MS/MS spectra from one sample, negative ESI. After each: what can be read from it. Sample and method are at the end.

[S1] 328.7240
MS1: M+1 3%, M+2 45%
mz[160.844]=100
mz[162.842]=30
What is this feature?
Reads as inorganic or metal-containing ion. A better scan would help confirm this. Confidence 0.78. Observed at 4.7 min.

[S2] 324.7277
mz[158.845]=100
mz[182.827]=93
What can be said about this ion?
Reads as inorganic or metal-containing ion. A better scan would help confirm this. Confidence 0.78. Observed at 4.7 min.

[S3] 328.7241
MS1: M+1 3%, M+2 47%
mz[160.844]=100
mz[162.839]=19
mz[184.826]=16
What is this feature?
Reads as inorganic or metal-containing ion. Confidence 0.80. Observed at 4.8 min.

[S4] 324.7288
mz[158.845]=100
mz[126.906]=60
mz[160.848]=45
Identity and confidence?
Reads as inorganic or metal-containing ion. A better scan would help confirm this. Confidence 0.78. Observed at 4.8 min.

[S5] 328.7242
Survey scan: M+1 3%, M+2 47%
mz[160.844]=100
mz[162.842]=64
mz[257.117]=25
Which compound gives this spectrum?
Reads as inorganic or metal-containing ion. A better scan would help confirm this. Confidence 0.78. Observed at 4.8 min.

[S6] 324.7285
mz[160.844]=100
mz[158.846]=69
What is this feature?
Reads as inorganic or metal-containing ion. A better scan would help confirm this. Confidence 0.78. Observed at 4.8 min.

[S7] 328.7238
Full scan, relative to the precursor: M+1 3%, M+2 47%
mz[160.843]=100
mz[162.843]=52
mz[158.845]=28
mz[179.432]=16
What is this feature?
Reads as inorganic or metal-containing ion. A better scan would help confirm this. Confidence 0.78. Observed at 4.8 min.

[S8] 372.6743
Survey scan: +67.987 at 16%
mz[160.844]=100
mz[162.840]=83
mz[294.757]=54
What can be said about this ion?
Reads as inorganic or metal-containing ion. A better scan would help confirm this. Confidence 0.78. Observed at 4.9 min.

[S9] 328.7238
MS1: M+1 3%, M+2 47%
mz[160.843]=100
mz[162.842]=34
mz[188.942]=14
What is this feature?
Reads as inorganic or metal-containing ion. Confidence 0.80. Observed at 4.9 min.

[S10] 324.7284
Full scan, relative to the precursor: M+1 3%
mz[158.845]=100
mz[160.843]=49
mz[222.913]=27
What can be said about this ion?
Reads as inorganic or metal-containing ion. A better scan would help confirm this. Confidence 0.78. Observed at 4.9 min.

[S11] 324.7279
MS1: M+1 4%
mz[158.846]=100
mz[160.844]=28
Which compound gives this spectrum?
Reads as inorganic or metal-containing ion. A better scan would help confirm this. Confidence 0.78. Observed at 4.9 min.

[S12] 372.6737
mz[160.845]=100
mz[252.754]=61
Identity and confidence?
Reads as inorganic or metal-containing ion. A better scan would help confirm this. Confidence 0.78. Observed at 4.9 min.

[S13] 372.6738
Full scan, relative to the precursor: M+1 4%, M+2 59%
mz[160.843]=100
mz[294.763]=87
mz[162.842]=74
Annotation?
Reads as inorganic or metal-containing ion. Confidence 0.80. Observed at 4.9 min.

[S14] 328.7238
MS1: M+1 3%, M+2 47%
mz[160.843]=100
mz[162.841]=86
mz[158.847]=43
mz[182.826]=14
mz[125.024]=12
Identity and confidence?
Reads as inorganic or metal-containing ion. A better scan would help confirm this. Confidence 0.78. Observed at 4.9 min.

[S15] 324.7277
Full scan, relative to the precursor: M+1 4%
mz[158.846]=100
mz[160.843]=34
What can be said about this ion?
Reads as inorganic or metal-containing ion. A better scan would help confirm this. Confidence 0.78. Observed at 4.9 min.

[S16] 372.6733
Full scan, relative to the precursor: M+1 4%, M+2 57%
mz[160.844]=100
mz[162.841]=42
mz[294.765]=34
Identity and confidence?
Reads as inorganic or metal-containing ion. A better scan would help confirm this. Confidence 0.78. Observed at 5.0 min.

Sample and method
Organism: Asparagopsis taxiformis
Instrument: Bruker timsTOF
Material: gametophyte thalli
Time: Spring
Sampling year: 2023
Sample metadata: fractiontype: B'
Project: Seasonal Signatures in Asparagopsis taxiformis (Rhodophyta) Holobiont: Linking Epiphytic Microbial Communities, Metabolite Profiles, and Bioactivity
